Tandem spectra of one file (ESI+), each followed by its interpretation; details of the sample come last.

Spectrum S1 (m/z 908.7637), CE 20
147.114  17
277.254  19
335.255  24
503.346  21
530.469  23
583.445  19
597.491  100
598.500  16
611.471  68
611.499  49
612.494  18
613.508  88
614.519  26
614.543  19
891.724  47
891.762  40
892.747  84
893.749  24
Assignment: Ion formula C58H102NO6+; adduct and structure open. A better scan would help confirm this. Retention 8.0 min.

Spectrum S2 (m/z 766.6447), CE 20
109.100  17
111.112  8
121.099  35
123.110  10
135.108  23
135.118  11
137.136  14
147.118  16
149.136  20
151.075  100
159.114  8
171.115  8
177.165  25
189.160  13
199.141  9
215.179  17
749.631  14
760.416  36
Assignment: Low-mass fragments fit 147.118 C11H15+, 135.118 C10H15+. No confident formula. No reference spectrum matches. Retention 8.0 min.

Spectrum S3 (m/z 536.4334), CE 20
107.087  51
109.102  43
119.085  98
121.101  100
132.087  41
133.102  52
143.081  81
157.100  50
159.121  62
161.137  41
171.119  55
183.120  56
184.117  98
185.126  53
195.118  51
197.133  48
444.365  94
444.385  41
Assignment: Low-mass fragments fit 143.081 C6H11N2O2+, 133.102 C10H13+, 119.085 C9H11+. No confident formula. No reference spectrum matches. Retention 7.9 min.

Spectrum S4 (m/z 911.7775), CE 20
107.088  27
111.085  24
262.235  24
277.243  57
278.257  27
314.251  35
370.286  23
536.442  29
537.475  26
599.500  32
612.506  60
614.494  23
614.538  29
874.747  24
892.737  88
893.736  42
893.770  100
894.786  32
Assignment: Precursor loses H2O to 893.770. Ion formula C57H103N2O6+; adduct and structure open. This ion alone may not settle the call. Retention 8.0 min.

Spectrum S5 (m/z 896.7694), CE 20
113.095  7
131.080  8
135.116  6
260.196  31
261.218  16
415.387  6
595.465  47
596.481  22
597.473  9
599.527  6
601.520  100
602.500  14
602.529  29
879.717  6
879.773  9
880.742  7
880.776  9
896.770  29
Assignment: Best ion formula, uncertain: C57H102NO6+. Retention 8.2 min.

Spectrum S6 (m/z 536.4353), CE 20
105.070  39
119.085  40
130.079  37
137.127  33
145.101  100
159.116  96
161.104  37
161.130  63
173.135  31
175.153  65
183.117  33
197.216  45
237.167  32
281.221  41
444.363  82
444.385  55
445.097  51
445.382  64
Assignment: Low-mass fragments fit 159.116 C12H15+, 145.101 C11H13+, 119.085 C9H11+. No confident formula. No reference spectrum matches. Retention 8.0 min.

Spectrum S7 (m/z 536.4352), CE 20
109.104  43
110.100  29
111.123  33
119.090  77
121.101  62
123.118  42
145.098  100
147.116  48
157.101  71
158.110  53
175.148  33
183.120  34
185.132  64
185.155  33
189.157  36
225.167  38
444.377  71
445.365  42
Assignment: Low-mass fragments fit 157.101 C12H13+, 147.116 C11H15+, 123.118 C9H15+. No confident formula. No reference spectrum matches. Retention 8.0 min.

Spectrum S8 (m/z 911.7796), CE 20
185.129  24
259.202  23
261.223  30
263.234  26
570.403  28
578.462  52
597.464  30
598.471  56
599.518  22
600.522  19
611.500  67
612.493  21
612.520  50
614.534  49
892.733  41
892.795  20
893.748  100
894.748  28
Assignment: Best ion formula, uncertain: C57H103N2O6+. This ion alone may not settle the call. Retention 8.0 min.

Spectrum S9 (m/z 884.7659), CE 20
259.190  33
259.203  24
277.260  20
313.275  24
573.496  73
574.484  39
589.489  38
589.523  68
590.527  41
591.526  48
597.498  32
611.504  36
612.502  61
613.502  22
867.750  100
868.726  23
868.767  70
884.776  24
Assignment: Ion formula C56H102NO6+; adduct and structure open. A better scan would help confirm this. Retention 8.2 min.

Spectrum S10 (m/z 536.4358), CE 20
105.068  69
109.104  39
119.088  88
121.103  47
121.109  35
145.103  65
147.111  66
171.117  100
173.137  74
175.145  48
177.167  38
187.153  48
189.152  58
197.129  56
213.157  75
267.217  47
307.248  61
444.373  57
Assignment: Low-mass fragments fit 171.117 C13H15+. No confident formula. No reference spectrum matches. Retention 8.0 min.

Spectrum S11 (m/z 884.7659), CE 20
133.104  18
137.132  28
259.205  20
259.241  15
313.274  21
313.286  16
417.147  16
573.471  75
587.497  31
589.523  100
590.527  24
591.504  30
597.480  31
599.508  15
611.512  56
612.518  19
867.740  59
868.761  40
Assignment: Precursor loses NH3 to 867.740. Fragments: 867.740 C56H99O6+, 313.274 C19H37O3+, 259.205 C18H27O+, 137.132 C10H17+. Ion formula C56H102NO6+; adduct and structure open. Retention 8.2 min.

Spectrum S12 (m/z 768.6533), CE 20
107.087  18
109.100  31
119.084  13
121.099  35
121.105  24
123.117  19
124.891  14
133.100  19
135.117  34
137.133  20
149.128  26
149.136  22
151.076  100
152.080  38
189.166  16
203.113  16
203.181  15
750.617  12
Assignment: Best ion formula, uncertain: C53H84NO2+. What was isolated is the M+2 isotope of that ion. Retention 7.9 min.

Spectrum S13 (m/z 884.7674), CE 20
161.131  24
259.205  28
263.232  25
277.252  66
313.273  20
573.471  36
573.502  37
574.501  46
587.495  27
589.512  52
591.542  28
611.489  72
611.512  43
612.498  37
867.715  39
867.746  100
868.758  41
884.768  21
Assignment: Precursor loses NH3 to 867.746. Ion formula C56H102NO6+; adduct and structure open. Class: Glycerolipids. A better scan would help confirm this. Retention 8.2 min.

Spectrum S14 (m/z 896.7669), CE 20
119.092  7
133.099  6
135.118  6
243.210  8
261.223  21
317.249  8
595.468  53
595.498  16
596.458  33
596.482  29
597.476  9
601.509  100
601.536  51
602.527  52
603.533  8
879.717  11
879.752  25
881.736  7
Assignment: Ion formula C57H102NO6+; adduct and structure open. Class: Glycerolipids. A better scan would help confirm this. Retention 8.2 min.

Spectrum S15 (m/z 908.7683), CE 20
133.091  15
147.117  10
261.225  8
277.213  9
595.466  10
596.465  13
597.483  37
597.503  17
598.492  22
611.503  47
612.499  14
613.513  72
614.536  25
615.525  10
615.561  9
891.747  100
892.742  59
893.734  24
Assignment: Precursor loses NH3 to 891.747. Ion formula C58H102NO6+; adduct and structure open. Class: Glycerolipids. A better scan would help confirm this. Retention 8.0 min.

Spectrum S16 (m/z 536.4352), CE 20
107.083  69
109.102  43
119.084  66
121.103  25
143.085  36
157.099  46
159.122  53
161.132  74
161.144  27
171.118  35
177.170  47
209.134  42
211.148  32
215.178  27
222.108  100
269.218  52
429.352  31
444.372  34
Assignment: Low-mass fragments fit 161.132 C12H17+. No confident formula. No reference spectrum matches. Retention 8.0 min.

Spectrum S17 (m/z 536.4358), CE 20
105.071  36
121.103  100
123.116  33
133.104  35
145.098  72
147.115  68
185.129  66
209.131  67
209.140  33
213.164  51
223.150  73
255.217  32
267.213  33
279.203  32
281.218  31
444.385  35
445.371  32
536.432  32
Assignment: Low-mass fragments fit 123.116 C9H15+, 105.071 C8H9+. No confident formula. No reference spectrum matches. Retention 8.0 min.

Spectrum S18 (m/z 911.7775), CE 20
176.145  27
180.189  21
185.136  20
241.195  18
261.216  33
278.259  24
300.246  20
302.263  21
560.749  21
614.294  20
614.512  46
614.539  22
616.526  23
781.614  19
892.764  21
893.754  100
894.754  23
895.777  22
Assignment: Precursor loses NH3 to 894.754. Ion formula C57H103N2O6+; adduct and structure open. This ion alone may not settle the call. Retention 8.0 min.

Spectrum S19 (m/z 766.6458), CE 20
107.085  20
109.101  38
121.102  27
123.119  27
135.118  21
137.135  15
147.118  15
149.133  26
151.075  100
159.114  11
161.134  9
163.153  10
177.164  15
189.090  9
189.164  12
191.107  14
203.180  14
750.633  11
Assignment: Fragment formulas: 177.164 C13H21+, 151.075 C9H11O2+, 149.133 C11H17+, 135.118 C10H15+, 109.101 C8H13+, 107.085 C8H11+. Likely formula C53H80O2 ([M+NH4]+, ion C53H84NO2+). Retention 7.9 min.
Possible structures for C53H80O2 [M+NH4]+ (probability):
Plastoquinone, CC(C)=CCCC(C)=CCCC(C)=CCCC(C)=CCCC(C)=CCCC(C)=CCCC(C)=CCCC(C)=CCCC(C)=CCC1=CC(=O)C(C)=C(C)C1=O (0.46)
CC(C)=CCCC(C)=CCCC(C)=CCCC(C)=CCCC(C)=CCCC=C(C)CCC(C)=CCCC(C)=CCCC(C)=CCC1=CC(=O)C(C)=C(C)C1=O (0.04)
not listed (0.50)

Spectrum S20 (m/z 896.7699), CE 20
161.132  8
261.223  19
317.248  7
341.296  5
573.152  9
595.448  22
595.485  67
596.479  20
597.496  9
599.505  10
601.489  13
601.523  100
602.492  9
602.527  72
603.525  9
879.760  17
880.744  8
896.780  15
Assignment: Fragment formulas: 601.523 C39H69O4+, 599.505 C39H67O4+, 261.223 C18H29O+, 161.132 C12H17+. Best ion formula, uncertain: C57H102NO6+. Retention 8.1 min.

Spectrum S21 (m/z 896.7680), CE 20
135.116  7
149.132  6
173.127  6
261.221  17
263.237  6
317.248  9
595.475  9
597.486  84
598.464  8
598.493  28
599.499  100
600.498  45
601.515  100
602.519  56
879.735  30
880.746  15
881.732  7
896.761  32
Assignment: Fragments: 600.498 C38H66NO4+, 597.486 C39H65O4+. Ion formula C57H102NO6+; adduct and structure open. Retention 8.1 min.

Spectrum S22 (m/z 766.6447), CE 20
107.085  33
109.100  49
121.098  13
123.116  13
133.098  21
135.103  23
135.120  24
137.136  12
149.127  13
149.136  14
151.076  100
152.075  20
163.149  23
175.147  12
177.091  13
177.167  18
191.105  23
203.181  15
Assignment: Low-mass fragments fit 163.149 C12H19+, 107.085 C8H11+. No confident formula. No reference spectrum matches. Retention 8.0 min.

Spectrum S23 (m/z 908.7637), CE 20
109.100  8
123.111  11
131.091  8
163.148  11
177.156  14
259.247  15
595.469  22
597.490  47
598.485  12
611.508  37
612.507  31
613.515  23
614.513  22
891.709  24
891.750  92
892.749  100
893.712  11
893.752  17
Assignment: Ion formula C58H102NO6+; adduct and structure open. A better scan would help confirm this. Retention 8.0 min.

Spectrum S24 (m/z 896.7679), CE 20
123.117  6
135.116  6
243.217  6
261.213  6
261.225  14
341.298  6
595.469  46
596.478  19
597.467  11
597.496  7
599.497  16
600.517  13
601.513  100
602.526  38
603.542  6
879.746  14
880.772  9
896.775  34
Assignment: Precursor loses NH3 to 879.746. Ion formula C57H102NO6+; adduct and structure open. A better scan would help confirm this. Retention 8.1 min.

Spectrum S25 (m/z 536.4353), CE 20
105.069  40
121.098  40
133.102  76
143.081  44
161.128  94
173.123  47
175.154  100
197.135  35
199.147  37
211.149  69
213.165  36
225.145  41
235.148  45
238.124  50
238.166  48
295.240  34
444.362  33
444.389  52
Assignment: Low-mass fragments fit 143.081 C6H11N2O2+, 133.102 C10H13+, 105.069 C8H9+. No confident formula. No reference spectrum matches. Retention 8.0 min.

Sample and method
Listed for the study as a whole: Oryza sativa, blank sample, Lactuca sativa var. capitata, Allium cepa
MS platform: Waters Xevo G2 Q-Tof
Sample: growth med: soil (promix and vermiculite); organism: Luffa aegyptiaca; tissue: leaf, stem
Title: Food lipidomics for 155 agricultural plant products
